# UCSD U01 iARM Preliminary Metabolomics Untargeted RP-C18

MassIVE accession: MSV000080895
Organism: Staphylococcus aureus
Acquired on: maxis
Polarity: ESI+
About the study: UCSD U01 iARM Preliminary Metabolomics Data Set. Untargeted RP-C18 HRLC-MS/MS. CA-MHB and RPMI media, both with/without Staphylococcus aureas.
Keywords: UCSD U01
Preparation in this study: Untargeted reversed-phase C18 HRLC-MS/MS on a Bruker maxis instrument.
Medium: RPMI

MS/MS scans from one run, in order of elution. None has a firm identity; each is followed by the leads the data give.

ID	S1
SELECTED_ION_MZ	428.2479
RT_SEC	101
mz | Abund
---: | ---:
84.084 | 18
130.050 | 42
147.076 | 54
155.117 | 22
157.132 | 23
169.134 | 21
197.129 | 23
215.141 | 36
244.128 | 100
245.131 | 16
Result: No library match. Formula: undetermined. Low-mass fragments fit 147.076 C5H11N2O3+.

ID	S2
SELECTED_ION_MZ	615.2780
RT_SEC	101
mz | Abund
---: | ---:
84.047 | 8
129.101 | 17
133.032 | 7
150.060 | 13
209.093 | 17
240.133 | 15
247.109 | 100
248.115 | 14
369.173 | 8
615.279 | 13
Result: C26H43N6O9S+; most likely C26H42N6O9S as [M+H]+. No structure assigned. Likely class: Polypeptides. This scan alone may not settle the call. (p = 0.91).
Chance of each structure for C26H42N6O9S [M+H]+: CSCCC(NC(=O)C1CCCN1C(=O)C(CCC(=O)O)NC(=O)C(CCCCN)NC(=O)C1CCC(=O)N1)C(=O)O (in silico), p=21%; not listed, p=79%
Peaks: m/z 615.279 C26H43N6O9S+ precursor; m/z 247.109 C13H15N2O3+; m/z 209.093 C10H13N2O3+; m/z 150.060 C5H12NO2S+; m/z 133.032 C5H9O2S+

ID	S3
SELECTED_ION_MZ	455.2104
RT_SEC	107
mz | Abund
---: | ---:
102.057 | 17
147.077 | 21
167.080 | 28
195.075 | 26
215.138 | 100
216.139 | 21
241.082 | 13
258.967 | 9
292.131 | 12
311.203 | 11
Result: C20H31N4O8+; most likely C20H30N4O8 as [M+H]+. No structure assigned. This scan alone may not settle the call. (p = 0.86).
Chance of each structure for C20H30N4O8 [M+H]+: CC(C)C(NC(=O)C1CCCN1C(=O)C(CCC(=O)O)NC(=O)C1CCC(=O)N1)C(=O)O (in silico), p=13%; not listed, p=87%
Peaks: m/z 292.131 C14H18N3O4+ (C6H13NO4 lost); m/z 241.082 C10H13N2O5+; m/z 215.138 C10H19N2O3+; m/z 147.077 C5H11N2O3+; m/z 102.057 C4H8NO2+

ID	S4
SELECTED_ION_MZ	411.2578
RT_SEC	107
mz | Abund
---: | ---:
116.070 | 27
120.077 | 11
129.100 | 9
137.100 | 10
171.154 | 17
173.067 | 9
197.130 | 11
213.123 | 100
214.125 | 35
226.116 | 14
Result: C20H35N4O5+; most likely C20H34N4O5 as [M+H]+. No structure assigned. This scan alone may not settle the call. (p = 0.75).
Chance of each structure for C20H34N4O5 [M+H]+: CC(C)C(N)C(=O)NC(C(=O)N1CCCC1C(=O)N1CCCC1C(=O)O)C(C)C, p=36%; not listed, p=64%
Peaks: m/z 213.123 C10H17N2O3+ (C10H18N2O2 lost); m/z 197.130 C10H17N2O2+; m/z 173.067 C5H9N4O3+; m/z 120.077 C3H10N3O2+; m/z 116.070 C5H10NO2+

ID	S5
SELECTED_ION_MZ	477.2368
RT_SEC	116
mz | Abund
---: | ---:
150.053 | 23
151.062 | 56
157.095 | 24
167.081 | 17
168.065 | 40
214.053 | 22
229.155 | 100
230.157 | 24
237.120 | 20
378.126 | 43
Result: C20H37N4O7S+; most likely C20H36N4O7S as [M+H]+. No structure assigned. Likely class: Polypeptides. This scan alone may not settle the call. (p = 0.86).
Chance of each structure for C20H36N4O7S [M+H]+: CCC(C)C(NC(=O)C1CCCN1C(=O)C(CCS(C)=O)NC(=O)C(N)C(C)O)C(=O)O (in silico), p=7%; CC(C)CC(NC(=O)C1CCCN1C(=O)C(CCS(C)=O)NC(=O)C(N)C(C)O)C(=O)O (in silico), p=3%; not listed, p=90%
Peaks: m/z 229.155 C11H21N2O3+; m/z 168.065 C8H10NO3+; m/z 167.081 C8H11N2O2+

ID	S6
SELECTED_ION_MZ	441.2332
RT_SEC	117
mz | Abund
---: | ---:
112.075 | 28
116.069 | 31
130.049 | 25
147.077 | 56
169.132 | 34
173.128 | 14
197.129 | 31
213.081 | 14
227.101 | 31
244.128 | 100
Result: Tentative composition C20H33N4O7+. This spectrum alone may not be enough to confirm it. (p = 0.54).
Peaks: m/z 244.128 C10H18N3O4+ (C10H15NO3 lost); m/z 213.081 C4H13N4O6+; m/z 197.129 C10H17N2O2+; m/z 173.128 C8H17N2O2+; m/z 147.077 C5H11N2O3+; m/z 112.075 C6H10NO+

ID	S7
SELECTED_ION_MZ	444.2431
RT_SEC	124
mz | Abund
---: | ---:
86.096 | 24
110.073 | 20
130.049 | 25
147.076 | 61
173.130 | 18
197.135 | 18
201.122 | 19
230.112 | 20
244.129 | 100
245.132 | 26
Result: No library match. Formula: undetermined. Low-mass fragments fit 86.096 C5H12N+.

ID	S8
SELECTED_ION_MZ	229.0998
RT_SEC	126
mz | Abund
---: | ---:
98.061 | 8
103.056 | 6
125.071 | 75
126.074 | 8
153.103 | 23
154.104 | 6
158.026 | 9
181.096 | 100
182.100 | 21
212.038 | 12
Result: [M+H]+ of C10H16N2O2S; a weak lead is cyclo(methionylpropyl), CSCCC1NC(=O)C2CCCN2C1=O or something close to it. (p = 0.55).
Chance of each structure for C10H16N2O2S [M+H]+: cyclo(methionylpropyl), CSCCC1NC(=O)C2CCCN2C1=O, p=55%; not listed, p=45%
Peaks: m/z 181.096 C9H13N2O2+ (CH4S lost); m/z 158.026 C6H8NO2S+ (C4H9N lost); m/z 153.103 C8H13N2O+ (C2H4OS lost); m/z 125.071 C6H9N2O+ (C4H8OS lost); m/z 98.061 C5H8NO+ (C5H9NOS lost)

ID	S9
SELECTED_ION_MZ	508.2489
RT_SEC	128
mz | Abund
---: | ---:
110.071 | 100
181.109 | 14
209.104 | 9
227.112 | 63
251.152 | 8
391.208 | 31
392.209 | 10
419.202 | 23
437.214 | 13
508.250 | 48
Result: C22H34N7O7+; most likely C22H33N7O7 as [M+H]+. No structure assigned. (p = 0.72).
Peaks: m/z 508.250 C22H34N7O7+ precursor; m/z 437.214 C19H29N6O6+ (C3H5NO lost); m/z 419.202 C19H27N6O5+ (C3H7NO2 lost); m/z 391.208 C18H27N6O4+ (C4H7NO3 lost); m/z 110.071 C5H8N3+

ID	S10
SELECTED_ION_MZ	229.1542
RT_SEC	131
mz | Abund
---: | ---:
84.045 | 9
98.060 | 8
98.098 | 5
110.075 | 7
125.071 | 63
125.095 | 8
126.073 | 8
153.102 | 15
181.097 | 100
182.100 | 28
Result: Tentative composition C11H21N2O3+. Possibly formed in the source. (p = 0.56).
Peaks: m/z 181.097 C9H13N2O2+ (C2H8O lost); m/z 153.102 C8H13N2O+ (C3H8O2 lost); m/z 125.095 C8H13O+ (C3H8N2O2 lost); m/z 125.071 C6H9N2O+ (C5H12O2 lost); m/z 98.098 C6H12N+ (C5H9NO3 lost); m/z 98.060 C5H8NO+ (C6H13NO2 lost); m/z 84.045 C4H6NO+ (C7H15NO2 lost)

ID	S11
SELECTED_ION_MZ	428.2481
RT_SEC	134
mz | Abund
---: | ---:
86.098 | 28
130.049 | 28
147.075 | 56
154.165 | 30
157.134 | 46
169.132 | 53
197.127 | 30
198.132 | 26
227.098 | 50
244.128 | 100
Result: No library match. Formula: undetermined. Low-mass fragments fit 86.098 C5H12N+.

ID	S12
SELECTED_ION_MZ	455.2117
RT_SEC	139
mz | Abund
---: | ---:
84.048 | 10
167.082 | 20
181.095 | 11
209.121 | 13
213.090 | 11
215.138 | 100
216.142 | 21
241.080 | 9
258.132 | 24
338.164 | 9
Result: C20H31N4O8+; most likely C20H30N4O8 as [M+H]+. No structure assigned. This scan alone may not settle the call. (p = 0.86).
Chance of each structure for C20H30N4O8 [M+H]+: CC(C)C(NC(=O)C1CCCN1C(=O)C(CCC(=O)O)NC(=O)C1CCC(=O)N1)C(=O)O (in silico), p=13%; not listed, p=87%
Peaks: m/z 338.164 C17H24NO6+ (C3H7N3O2 lost); m/z 215.138 C10H19N2O3+; m/z 167.082 C8H11N2O2+

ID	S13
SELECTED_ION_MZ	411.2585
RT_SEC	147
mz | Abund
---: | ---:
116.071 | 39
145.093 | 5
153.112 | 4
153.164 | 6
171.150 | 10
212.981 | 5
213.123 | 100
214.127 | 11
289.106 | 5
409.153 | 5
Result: [M+H]+ of C20H34N4O5; a weak lead is CC(C)C(N)C(=O)NC(C(=O)N1CCCC1C(=O)N1CCCC1C(=O)O)C(C)C or something close to it. This scan alone may not settle the call. (p = 0.62).
Chance of each structure for C20H34N4O5 [M+H]+: CC(C)C(N)C(=O)NC(C(=O)N1CCCC1C(=O)N1CCCC1C(=O)O)C(C)C, p=62%; not listed, p=38%
Peaks: m/z 213.123 C10H17N2O3+ (C10H18N2O2 lost); m/z 171.150 C9H19N2O+; m/z 153.164 C11H21+; m/z 116.071 C5H10NO2+

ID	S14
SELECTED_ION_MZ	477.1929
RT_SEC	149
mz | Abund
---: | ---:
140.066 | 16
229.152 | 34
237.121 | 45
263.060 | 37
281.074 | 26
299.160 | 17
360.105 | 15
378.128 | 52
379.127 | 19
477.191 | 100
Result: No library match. Formula: undetermined.

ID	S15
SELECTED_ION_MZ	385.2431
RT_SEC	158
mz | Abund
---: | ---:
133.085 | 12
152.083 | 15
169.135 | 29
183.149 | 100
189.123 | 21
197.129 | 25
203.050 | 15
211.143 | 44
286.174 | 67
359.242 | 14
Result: C18H33N4O5+; most likely C18H32N4O5 as [M+H]+. No structure assigned. Likely class: Polypeptides. This scan alone may not settle the call. (p = 0.92).
Chance of each structure for C18H32N4O5 [M+H]+: CC(C)CC(NC(=O)C1CCCN1C(=O)C(N)C(C)C)C(=O)NCC(=O)O (in silico), p=14%; CCC(C)C(NC(=O)C1CCCN1C(=O)C(N)C(C)C)C(=O)NCC(=O)O (in silico), p=4%; not listed, p=82%
Peaks: m/z 286.174 C13H24N3O4+ (C5H9NO lost); m/z 197.129 C10H17N2O2+ (C8H16N2O3 lost); m/z 189.123 C8H17N2O3+ (C10H16N2O2 lost); m/z 183.149 C10H19N2O+; m/z 169.135 C9H17N2O+; m/z 152.083 C7H10N3O+

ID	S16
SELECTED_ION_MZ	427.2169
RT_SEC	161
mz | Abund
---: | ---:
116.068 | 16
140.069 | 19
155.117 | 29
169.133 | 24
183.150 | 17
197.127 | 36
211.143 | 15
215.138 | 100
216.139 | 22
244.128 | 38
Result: Tentative composition C19H31N4O7+. This scan alone may not settle the call. (p = 0.78).
Peaks: m/z 244.128 C10H18N3O4+ (C9H13NO3 lost); m/z 215.138 C10H19N2O3+; m/z 197.127 C5H17N4O4+; m/z 183.150 C10H19N2O+; m/z 169.133 C9H17N2O+; m/z 155.117 C8H15N2O+

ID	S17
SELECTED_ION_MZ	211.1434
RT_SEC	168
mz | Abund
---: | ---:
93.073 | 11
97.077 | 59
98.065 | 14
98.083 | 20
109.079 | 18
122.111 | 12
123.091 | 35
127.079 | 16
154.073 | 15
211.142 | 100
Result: Tentative composition C11H19N2O2+.

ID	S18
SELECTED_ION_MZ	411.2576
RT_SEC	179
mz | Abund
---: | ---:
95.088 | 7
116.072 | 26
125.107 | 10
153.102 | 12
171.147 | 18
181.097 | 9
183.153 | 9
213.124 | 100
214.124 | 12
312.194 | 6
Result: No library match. Formula: undetermined. Low-mass fragments fit 116.072 C5H10NO2+.

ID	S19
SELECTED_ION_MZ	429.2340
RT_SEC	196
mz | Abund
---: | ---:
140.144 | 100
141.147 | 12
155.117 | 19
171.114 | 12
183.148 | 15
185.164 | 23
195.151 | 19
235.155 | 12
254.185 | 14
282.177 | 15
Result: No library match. Ranked ion formulas (unconfirmed): C23H33N4O2S+ (91% of fragment height). Low-mass fragments fit 140.144 C9H18N+.

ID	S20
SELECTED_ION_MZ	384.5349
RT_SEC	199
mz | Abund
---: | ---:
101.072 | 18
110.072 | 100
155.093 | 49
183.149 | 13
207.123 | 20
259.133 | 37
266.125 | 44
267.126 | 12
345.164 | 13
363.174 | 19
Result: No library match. Formula: undetermined. Low-mass fragments fit 101.072 C4H9N2O+.

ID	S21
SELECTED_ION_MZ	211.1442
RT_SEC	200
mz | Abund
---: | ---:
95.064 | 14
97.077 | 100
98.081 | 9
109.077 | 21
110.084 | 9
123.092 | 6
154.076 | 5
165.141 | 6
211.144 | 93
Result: C11H19N2O2+; most likely C11H18N2O2 as [M+H]+. No structure assigned. (p = 0.84).
Chance of each structure for C11H18N2O2 [M+H]+: 3-ethyl-4-[(3-methylimidazol-4-yl)methyl]oxolan-2-ol, CCC1C(Cc2cncn2C)COC1O, p=14%; not listed, p=86%
Peaks: m/z 211.144 C11H19N2O2+ precursor; m/z 165.141 C10H17N2+ (CH2O2 lost); m/z 123.092 C7H11N2+ (C4H8O2 lost); m/z 109.077 C6H9N2+ (C5H10O2 lost); m/z 97.077 C5H9N2+ (C6H10O2 lost)

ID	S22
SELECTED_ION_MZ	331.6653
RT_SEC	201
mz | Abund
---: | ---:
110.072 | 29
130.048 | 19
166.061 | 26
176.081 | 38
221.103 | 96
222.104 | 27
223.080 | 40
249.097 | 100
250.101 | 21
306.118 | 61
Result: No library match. Formula: undetermined.

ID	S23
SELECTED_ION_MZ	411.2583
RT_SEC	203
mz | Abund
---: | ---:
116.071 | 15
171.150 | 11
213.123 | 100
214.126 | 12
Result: [M+H]+ of C20H34N4O5; probably CC(C)C(N)C(=O)NC(C(=O)N1CCCC1C(=O)N1CCCC1C(=O)O)C(C)C or a near isomer. Likely class: Polypeptides. (p = 0.74).
Chance of each structure for C20H34N4O5 [M+H]+: CC(C)C(N)C(=O)NC(C(=O)N1CCCC1C(=O)N1CCCC1C(=O)O)C(C)C, p=74%; not listed, p=26%
Peaks: m/z 171.150 C9H19N2O+; m/z 116.071 C5H10NO2+

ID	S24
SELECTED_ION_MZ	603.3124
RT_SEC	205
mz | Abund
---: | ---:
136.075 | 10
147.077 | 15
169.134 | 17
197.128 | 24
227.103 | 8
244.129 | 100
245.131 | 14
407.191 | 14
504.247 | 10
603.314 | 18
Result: [M+H]+ of C29H42N6O8; probably CC(C)C(N)C(=O)N1CCCC1C(=O)NC(Cc1ccc(O)cc1)C(=O)N1CCCC1C(=O)NC(CCC(N)=O)C(=O)O or a near isomer. (p = 0.75).
Chance of each structure for C29H42N6O8 [M+H]+: CC(C)C(N)C(=O)N1CCCC1C(=O)NC(Cc1ccc(O)cc1)C(=O)N1CCCC1C(=O)NC(CCC(N)=O)C(=O)O, p=75%; not listed, p=25%
Peaks: m/z 603.314 C29H43N6O8+ precursor; m/z 504.247 C24H34N5O7+ (C5H9NO lost); m/z 197.128 C10H17N2O2+; m/z 169.134 C9H17N2O+; m/z 147.077 C5H11N2O3+; m/z 136.075 C8H10NO+

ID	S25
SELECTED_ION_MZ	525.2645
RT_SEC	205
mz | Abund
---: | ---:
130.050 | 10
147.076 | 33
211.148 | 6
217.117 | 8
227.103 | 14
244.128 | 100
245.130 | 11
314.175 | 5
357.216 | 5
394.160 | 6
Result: C23H37N6O8+; most likely C23H36N6O8 as [M+H]+. No structure assigned. (p = 0.84).
Chance of each structure for C23H36N6O8 [M+H]+: CC(C)CC(NC(=O)CNC(=O)C1CCC(=O)N1)C(=O)N1CCCC1C(=O)NC(CCC(N)=O)C(=O)O (in silico), p=6%; CCC(C)C(NC(=O)CNC(=O)C1CCC(=O)N1)C(=O)N1CCCC1C(=O)NC(CCC(N)=O)C(=O)O (in silico), p=4%; not listed, p=90%
Peaks: m/z 394.160 C18H24N3O7+ (C5H13N3O lost); m/z 211.148 C16H19+; m/z 147.076 C5H11N2O3+; m/z 130.050 C5H8NO3+

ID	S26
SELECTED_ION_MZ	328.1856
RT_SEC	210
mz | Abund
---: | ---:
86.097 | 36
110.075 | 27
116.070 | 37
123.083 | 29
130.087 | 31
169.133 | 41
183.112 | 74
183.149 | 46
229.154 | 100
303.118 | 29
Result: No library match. Ranked ion formulas (unconfirmed): C15H26N3O5+ (71% of fragment height). Low-mass fragments fit 116.070 C5H10NO2+, 86.097 C5H12N+.

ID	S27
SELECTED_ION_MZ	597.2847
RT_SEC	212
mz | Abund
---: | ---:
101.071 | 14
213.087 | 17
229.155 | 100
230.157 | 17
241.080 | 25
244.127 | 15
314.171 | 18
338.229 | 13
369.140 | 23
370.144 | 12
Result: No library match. Formula: undetermined. Low-mass fragments fit 101.071 C4H9N2O+.

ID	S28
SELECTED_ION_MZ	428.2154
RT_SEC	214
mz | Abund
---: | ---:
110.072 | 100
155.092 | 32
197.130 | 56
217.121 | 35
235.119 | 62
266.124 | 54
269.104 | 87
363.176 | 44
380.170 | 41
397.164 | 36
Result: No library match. Formula: undetermined.

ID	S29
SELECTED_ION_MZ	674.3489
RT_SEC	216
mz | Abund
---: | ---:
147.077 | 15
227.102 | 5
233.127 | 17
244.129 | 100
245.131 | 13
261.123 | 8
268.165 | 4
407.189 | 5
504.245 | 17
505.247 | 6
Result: [M+H]+ of C32H47N7O9; a weak lead is CC(N)C(=O)NC(C(=O)N1CCCC1C(=O)NC(Cc1ccc(O)cc1)C(=O)N1CCCC1C(=O)NC(CCC(N)=O)C(=O)O)C(C)C or something close to it. (p = 0.51).
Chance of each structure for C32H47N7O9 [M+H]+: CC(N)C(=O)NC(C(=O)N1CCCC1C(=O)NC(Cc1ccc(O)cc1)C(=O)N1CCCC1C(=O)NC(CCC(N)=O)C(=O)O)C(C)C, p=51%; not listed, p=49%
Peaks: m/z 147.077 C5H11N2O3+

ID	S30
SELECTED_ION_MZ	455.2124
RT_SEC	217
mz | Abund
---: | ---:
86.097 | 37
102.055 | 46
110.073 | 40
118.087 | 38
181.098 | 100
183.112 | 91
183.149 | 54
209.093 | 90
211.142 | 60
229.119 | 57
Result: C20H31N4O8+; most likely C20H32N4O9 as [M+H-H2O]+. No structure assigned. This scan alone may not settle the call. (p = 0.78).
Chance of each structure for C20H32N4O9 [M+H-H2O]+: CC(C)C(NC(=O)C(CCC(=O)O)NC(=O)C1CCCN1C(=O)C(N)CCC(=O)O)C(=O)O (in silico), p=13%; not listed, p=87%
Peaks: m/z 229.119 C10H17N2O4+; m/z 211.142 C6H19N4O4+; m/z 209.093 C10H13N2O3+; m/z 183.149 C10H19N2O+; m/z 183.112 C9H15N2O2+; m/z 181.098 C9H13N2O2+; m/z 118.087 C5H12NO2+; m/z 102.055 C4H8NO2+; m/z 86.097 C5H12N+
